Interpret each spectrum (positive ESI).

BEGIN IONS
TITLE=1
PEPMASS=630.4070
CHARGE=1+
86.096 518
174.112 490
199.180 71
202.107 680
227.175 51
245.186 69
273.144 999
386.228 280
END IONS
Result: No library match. Formula: undetermined. Elutes at 8.6 min.

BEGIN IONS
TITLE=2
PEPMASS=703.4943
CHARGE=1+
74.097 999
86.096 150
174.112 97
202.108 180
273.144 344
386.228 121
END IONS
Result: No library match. Formula: undetermined. Elutes at 8.6 min.

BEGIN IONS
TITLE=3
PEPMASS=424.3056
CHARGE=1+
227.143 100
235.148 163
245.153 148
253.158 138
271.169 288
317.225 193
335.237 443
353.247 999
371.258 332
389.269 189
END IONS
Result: Tentatively 7-Ketodeoxycholic acid, CC(CCC(=O)O)C1CCC2C3C(=O)CC4CC(O)CCC4(C)C3CC(O)C12C (C24H38O5, [M+NH4]+). Elutes at 8.7 min.
Structure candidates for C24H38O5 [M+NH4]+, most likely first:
- 7-Ketodeoxycholic acid, CC(CCC(=O)O)C1CCC2C3C(=O)CC4CC(O)CCC4(C)C3CC(O)C12C 0.65
- not listed 0.35
Peak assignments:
- 227.143 C16H19O+ loss of C8H23NO4
- 335.237 C24H31O+ loss of H11NO4
- 353.247 C24H33O2+ loss of H9NO3
- 371.258 C24H35O3+ loss of 2 H2O + NH3
- 389.269 C24H37O4+ loss of H2O + NH3

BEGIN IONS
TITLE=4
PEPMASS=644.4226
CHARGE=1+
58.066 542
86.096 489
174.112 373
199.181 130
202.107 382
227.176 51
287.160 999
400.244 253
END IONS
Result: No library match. Formula: undetermined. Elutes at 8.8 min.

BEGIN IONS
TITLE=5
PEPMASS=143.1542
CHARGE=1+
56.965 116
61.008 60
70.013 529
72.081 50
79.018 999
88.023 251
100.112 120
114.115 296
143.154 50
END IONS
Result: Best ion formula, uncertain: C8H19N2+. The call may need more than this one scan. Some main peaks are unassigned, so the spectrum may be mixed. Elutes at 9.1 min.

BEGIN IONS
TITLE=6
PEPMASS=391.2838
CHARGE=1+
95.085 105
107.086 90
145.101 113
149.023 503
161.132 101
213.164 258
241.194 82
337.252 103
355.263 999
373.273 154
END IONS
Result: Likely 12-Ketolithocholic acid, CC(CCC(=O)O)C1CCC2C3CCC4CC(O)CCC4(C)C3CC(=O)C12C or a close isomer (C24H38O4, [M+H]+). Class: Steroids and steroid derivatives. Elutes at 9.3 min.
Structure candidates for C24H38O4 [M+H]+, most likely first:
- 12-Ketolithocholic acid, CC(CCC(=O)O)C1CCC2C3CCC4CC(O)CCC4(C)C3CC(=O)C12C 0.23
- 3beta-Hydroxy-11-oxo-5beta-cholan-24-oic Acid, CC(CCC(=O)O)C1CCC2C3CCC4CC(O)CCC4(C)C3C(=O)CC12C 0.12
- 3alpha,7beta-Dihydroxy-5beta-chol-22-en-24-oic Acid, CC(C=CC(=O)O)C1CCC2C3C(O)CC4CC(O)CCC4(C)C3CCC12C 0.06
- 7beta-Hydroxy-12-oxo-5beta-cholan-24-oic Acid, CC(CCC(=O)O)C1CCC2C3C(O)CC4CCCCC4(C)C3CC(=O)C12C 0.05
- not listed 0.54
Peak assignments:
- 95.085 C7H11+
- 107.086 C8H11+
- 145.101 C11H13+
- 149.023 C8H5O3+
- 161.132 C12H17+
- 213.164 C16H21+ loss of C8H18O4
- 241.194 C18H25+ loss of C6H14O4
- 337.252 C24H33O+ loss of 3 H2O
- 355.263 C24H35O2+ loss of 2 H2O
- 373.273 C24H37O3+ loss of H2O

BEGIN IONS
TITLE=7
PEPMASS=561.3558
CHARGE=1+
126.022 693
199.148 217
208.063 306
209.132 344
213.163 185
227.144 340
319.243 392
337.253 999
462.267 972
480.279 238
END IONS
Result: C28H53N2O7S+; most likely C28H49NO7S as [M+NH4]+. No structure assigned. Elutes at 9.4 min.
Structure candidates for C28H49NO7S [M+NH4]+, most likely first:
- CCOC1CCC2(C)C(C1)CC(O)C1C2CC(O)C2(C)C(C(C)CCC(=O)NCCS(=O)(=O)O)CCC12 (in silico) 0.07
- CCOC1CC2CC(O)CCC2(C)C2CC(O)C3(C)C(C(C)CCC(=O)NCCS(=O)(=O)O)CCC3C12 (in silico) 0.06
- not listed 0.87
Peak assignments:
- 126.022 C2H8NO3S+
- 199.148 C15H19+
- 208.063 C7H14NO4S+
- 213.163 C16H21+
- 462.267 C26H40NO4S+ loss of C2H13NO3

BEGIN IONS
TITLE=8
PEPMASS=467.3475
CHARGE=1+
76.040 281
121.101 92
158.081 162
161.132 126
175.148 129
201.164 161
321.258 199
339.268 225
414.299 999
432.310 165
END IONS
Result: Likely Glycoursodeoxycholic acid, CC(CCC(=O)NCC(=O)O)C1CCC2C3C(O)CC4CC(O)CCC4(C)C3CCC12C or a close isomer (C26H43NO5, [M+NH4]+). Elutes at 9.6 min.
Peak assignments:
- 76.040 C2H6NO2+
- 121.101 C9H13+
- 158.081 C7H12NO3+
- 161.132 C12H17+
- 175.148 C13H19+
- 201.164 C15H21+
- 321.258 C24H33+ loss of C2H14N2O5
- 339.268 C24H35O+ loss of C2H12N2O4
- 414.299 C26H40NO3+ loss of 2 H2O + NH3
- 432.310 C26H42NO4+ loss of H2O + NH3

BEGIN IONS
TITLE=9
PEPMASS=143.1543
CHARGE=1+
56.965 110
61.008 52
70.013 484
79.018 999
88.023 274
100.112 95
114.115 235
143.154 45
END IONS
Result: Best ion formula, uncertain: C8H19N2+. The call may need more than this one scan. Some main peaks are unassigned, so the spectrum may be mixed. Elutes at 9.8 min.

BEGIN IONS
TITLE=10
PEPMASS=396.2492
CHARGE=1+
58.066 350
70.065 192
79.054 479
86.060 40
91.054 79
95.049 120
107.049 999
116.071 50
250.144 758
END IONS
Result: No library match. Formula candidates: C20H34N3O5+, score 0.87. If right, neutral C20H33N3O5, [M+H]+. Under C20H34N3O5+: assigned ions: 250.144 C14H20NO3+, 116.071 C5H10NO2+, 107.049 C7H7O+, 95.049 C6H7O+, 91.054 C7H7+, 86.060 C4H8NO+, 79.054 C6H7+, 70.065 C4H8N+, 58.066 C3H8N+. Elutes at 10.8 min.

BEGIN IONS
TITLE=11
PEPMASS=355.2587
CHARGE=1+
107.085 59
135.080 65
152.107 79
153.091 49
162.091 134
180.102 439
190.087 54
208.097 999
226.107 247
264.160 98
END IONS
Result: C19H35N2O4+; most likely C19H31NO4 as [M+NH4]+. No structure assigned. Some main peaks are unassigned, so the spectrum may be mixed. Elutes at 11.3 min.

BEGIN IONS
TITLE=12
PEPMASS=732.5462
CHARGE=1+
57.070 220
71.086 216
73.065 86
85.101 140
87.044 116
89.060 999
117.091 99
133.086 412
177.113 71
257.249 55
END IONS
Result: [M+NH4]+ of C36H74O13; a weak lead is CCCCCCCCCCCCOCCOCCOCCOCCOCCOCCOCCOCCOCCOCCOCCOCCO or something close to it. Elutes at 11.4 min.
Structure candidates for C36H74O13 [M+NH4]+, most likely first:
- CCCCCCCCCCCCOCCOCCOCCOCCOCCOCCOCCOCCOCCOCCOCCOCCO 0.56
- not listed 0.44
Peak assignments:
- 57.070 C4H9+
- 71.086 C5H11+
- 73.065 C4H9O+
- 85.101 C6H13+
- 87.044 C4H7O2+
- 89.060 C4H9O2+
- 117.091 C6H13O2+
- 133.086 C6H13O3+
- 177.113 C8H17O4+

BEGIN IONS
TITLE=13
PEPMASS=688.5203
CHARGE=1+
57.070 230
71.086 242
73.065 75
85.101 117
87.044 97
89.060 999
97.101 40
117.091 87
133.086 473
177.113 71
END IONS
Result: [M+NH4]+ of C34H70O12; a weak lead is CCCCCCCCCCCCOCCOCCOCCOCCOCCOCCOCCOCCOCCOCCOCCO or something close to it. Elutes at 11.4 min.
Structure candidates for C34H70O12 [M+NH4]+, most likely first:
- CCCCCCCCCCCCOCCOCCOCCOCCOCCOCCOCCOCCOCCOCCOCCO 0.57
- not listed 0.43
Peak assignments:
- 57.070 C4H9+
- 71.086 C5H11+
- 73.065 C4H9O+
- 85.101 C6H13+
- 87.044 C4H7O2+
- 89.060 C4H9O2+
- 97.101 C7H13+
- 117.091 C6H13O2+
- 133.086 C6H13O3+
- 177.113 C8H17O4+

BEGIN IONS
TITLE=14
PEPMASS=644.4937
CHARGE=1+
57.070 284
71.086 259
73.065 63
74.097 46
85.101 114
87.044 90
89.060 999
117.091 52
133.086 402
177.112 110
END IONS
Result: [M+NH4]+ of C32H66O11; a weak lead is CCCCCCCCCCCCOCCOCCOCCOCCOCCOCCOCCOCCOCCOCCO or something close to it. Elutes at 11.4 min.
Structure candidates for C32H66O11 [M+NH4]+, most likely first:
- CCCCCCCCCCCCOCCOCCOCCOCCOCCOCCOCCOCCOCCOCCO 0.53
- not listed 0.47
Peak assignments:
- 57.070 C4H9+
- 71.086 C5H11+
- 73.065 C4H9O+
- 85.101 C6H13+
- 87.044 C4H7O2+
- 89.060 C4H9O2+
- 117.091 C6H13O2+
- 133.086 C6H13O3+
- 177.112 C8H17O4+

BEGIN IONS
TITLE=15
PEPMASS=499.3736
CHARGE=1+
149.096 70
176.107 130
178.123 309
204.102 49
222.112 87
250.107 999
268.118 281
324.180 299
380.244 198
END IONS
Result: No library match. Formula candidates: C27H51N2O6+, score 0.67. Under C27H51N2O6+: fragments: 268.118 C13H18NO5+, 250.107 C13H16NO4+, 222.112 C12H16NO3+, 204.102 C12H14NO2+, 178.123 C11H16NO+, 176.107 C11H14NO+, 149.096 C10H13O+. Elutes at 11.7 min.

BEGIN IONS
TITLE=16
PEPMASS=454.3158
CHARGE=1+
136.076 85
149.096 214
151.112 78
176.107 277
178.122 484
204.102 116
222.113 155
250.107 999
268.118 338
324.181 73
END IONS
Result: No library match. Formula candidates: C25H44NO6+, score 0.48. Elutes at 11.7 min.

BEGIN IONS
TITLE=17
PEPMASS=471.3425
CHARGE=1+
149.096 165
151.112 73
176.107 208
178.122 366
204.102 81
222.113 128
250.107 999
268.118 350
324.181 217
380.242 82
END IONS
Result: Best ion formula, uncertain: C25H47N2O6+. This ion alone may not settle the call. Elutes at 11.7 min.
Peak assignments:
- 149.096 C10H13O+
- 151.112 C10H15O+
- 176.107 C11H14NO+
- 178.122 C11H16NO+
- 204.102 C12H14NO2+
- 222.113 C12H16NO3+
- 250.107 C13H16NO4+

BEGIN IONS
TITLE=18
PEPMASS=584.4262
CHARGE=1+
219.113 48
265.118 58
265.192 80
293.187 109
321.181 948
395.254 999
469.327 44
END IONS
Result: Best ion formula, uncertain: C31H58N3O7+. This ion alone may not settle the call. Elutes at 11.7 min.
Peak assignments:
- 219.113 C12H15N2O2+
- 265.118 C13H17N2O4+
- 321.181 C17H25N2O4+
- 395.254 C21H35N2O5+ loss of C10H23NO2
- 469.327 C25H45N2O6+ loss of C6H13NO

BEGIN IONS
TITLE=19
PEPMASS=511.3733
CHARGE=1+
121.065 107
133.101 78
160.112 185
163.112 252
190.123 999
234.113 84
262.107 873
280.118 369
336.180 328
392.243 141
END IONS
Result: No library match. Formula candidates: C28H51N2O6+, score 0.53. Under C28H51N2O6+: peaks explained: 280.118 C14H18NO5+, 262.107 C14H16NO4+, 234.113 C13H16NO3+, 190.123 C12H16NO+, 163.112 C11H15O+, 160.112 C11H14N+, 133.101 C10H13+, 121.065 C8H9O+. Elutes at 11.8 min.

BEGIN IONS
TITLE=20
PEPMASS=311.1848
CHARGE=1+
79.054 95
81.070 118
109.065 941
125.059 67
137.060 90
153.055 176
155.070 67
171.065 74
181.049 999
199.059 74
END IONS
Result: C17H27O5+; most likely C17H26O5 as [M+H]+. No structure assigned. Elutes at 11.8 min.
Structure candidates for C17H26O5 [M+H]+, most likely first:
- CC(C)COC(=O)C1=C(C(=O)OCC(C)C)C2(C)CCC1O2 0.11
- dibutyl 3-oxatricyclo[3.2.1.02,4]octane-6,7-dicarboxylate, CCCCOC(=O)C1C2CC(C3OC23)C1C(=O)OCCCC 0.05
- not listed 0.84
Peak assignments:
- 79.054 C6H7+
- 81.070 C6H9+
- 109.065 C7H9O+
- 125.059 C7H9O2+ loss of C10H18O3
- 137.060 C8H9O2+ loss of C9H18O3
- 153.055 C8H9O3+ loss of C9H18O2
- 155.070 C8H11O3+ loss of C9H16O2
- 171.065 C8H11O4+ loss of C9H16O
- 181.049 C9H9O4+ loss of C8H18O
- 199.059 C9H11O5+ loss of C8H16

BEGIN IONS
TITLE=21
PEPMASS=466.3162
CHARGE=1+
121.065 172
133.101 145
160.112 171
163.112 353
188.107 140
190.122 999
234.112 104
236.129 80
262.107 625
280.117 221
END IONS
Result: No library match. Formula candidates: C26H44NO6+, score 0.76. Under C26H44NO6+: fragments: 280.117 C14H18NO5+, 236.129 C13H18NO3+, 234.112 C13H16NO3+, 190.122 C12H16NO+, 188.107 C12H14NO+, 163.112 C11H15O+, 160.112 C11H14N+, 133.101 C10H13+, 121.065 C8H9O+. Elutes at 11.8 min.

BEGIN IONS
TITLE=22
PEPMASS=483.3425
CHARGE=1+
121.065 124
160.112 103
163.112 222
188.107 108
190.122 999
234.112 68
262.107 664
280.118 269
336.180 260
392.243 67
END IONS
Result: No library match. Formula candidates: C26H47N2O6+, score 0.35. Elutes at 11.8 min.

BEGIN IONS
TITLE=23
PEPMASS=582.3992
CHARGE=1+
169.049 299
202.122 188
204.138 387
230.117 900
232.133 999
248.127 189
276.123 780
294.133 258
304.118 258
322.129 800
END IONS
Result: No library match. Formula: undetermined. Elutes at 12.0 min.

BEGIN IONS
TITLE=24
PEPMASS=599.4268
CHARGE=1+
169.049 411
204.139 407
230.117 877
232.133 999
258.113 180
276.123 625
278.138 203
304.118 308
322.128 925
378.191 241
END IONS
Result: Best ion formula, uncertain: C32H59N2O8+. This ion alone may not settle the call. Elutes at 12.0 min.
Peak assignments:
- 169.049 C8H9O4+
- 204.139 C13H18NO+
- 230.117 C14H16NO2+
- 232.133 C14H18NO2+
- 258.113 C15H16NO3+
- 276.123 C15H18NO4+
- 278.138 C15H20NO4+
- 304.118 C16H18NO5+
- 322.128 C16H20NO6+

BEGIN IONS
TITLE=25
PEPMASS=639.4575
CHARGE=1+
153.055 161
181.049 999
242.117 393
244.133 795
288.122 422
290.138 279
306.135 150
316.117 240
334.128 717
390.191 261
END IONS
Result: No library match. Formula: undetermined. Elutes at 12.0 min.

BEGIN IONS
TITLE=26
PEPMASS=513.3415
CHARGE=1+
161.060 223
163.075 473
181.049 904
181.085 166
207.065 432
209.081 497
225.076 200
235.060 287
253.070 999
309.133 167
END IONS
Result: C28H49O8+; most likely C28H48O8 as [M+H]+. No structure assigned. Elutes at 12.1 min.
Peak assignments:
- 161.060 C10H9O2+
- 163.075 C10H11O2+
- 181.049 C9H9O4+
- 181.085 C10H13O3+
- 207.065 C11H11O4+
- 209.081 C11H13O4+
- 225.076 C11H13O5+
- 235.060 C12H11O5+
- 253.070 C12H13O6+

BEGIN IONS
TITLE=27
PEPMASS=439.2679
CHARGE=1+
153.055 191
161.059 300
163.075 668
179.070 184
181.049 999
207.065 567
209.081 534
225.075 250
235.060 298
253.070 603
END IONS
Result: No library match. Formula candidates: C24H39O7+, score 0.34. Elutes at 12.1 min.

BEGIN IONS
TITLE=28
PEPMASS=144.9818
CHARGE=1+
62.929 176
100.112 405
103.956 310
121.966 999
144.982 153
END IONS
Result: Likely inorganic or metal-containing ion. Elutes at 12.7 min.

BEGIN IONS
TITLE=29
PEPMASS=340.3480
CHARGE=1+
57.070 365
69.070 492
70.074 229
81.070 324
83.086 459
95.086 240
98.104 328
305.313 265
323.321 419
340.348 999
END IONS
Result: Best ion formula, uncertain: C22H44NO+. What was isolated is the M+2 isotope of that ion. Elutes at 12.8 min.

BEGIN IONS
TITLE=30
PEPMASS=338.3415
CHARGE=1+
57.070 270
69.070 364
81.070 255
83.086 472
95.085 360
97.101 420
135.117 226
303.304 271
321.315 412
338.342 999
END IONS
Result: C22H44NO+; most likely C22H43NO as [M+H]+. No structure assigned. Elutes at 12.9 min.
Peak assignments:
- 57.070 C4H9+
- 69.070 C5H9+
- 81.070 C6H9+
- 83.086 C6H11+
- 95.085 C7H11+
- 97.101 C7H13+
- 135.117 C10H15+
- 303.304 C22H39+ loss of H2O + NH3
- 321.315 C22H41O+ loss of NH3
- 338.342 precursor

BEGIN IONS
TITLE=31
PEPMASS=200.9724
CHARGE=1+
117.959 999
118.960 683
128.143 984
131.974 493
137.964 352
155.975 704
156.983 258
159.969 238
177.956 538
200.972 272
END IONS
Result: Likely inorganic or metal-containing ion. Elutes at 14.0 min.

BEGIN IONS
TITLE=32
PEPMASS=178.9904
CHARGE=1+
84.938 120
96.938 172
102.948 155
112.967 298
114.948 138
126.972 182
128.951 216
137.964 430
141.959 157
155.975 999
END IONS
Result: Likely inorganic or metal-containing ion. Elutes at 14.0 min.

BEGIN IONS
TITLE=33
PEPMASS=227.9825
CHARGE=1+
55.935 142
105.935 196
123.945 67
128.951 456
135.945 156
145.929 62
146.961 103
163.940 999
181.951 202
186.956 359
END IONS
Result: Likely inorganic or metal-containing ion. Elutes at 14.5 min.

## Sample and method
Source: Paenibacillus alvei
Acquired on: Q Exactive
Preparation in this study: Cultures in spent coffee grounds extracted with methanol-water; reverse-phase C18 LC-MS/MS on a Q Exactive in positive ion mode.
Material: spent coffee grounds
Extract: methanol-water 1:1
Time: 8 days
Method: C18 positive mode Q Exactive
Treatment: inoculated with Paenibacillus
Title: Paenibacillus in spent coffee grounds
MassIVE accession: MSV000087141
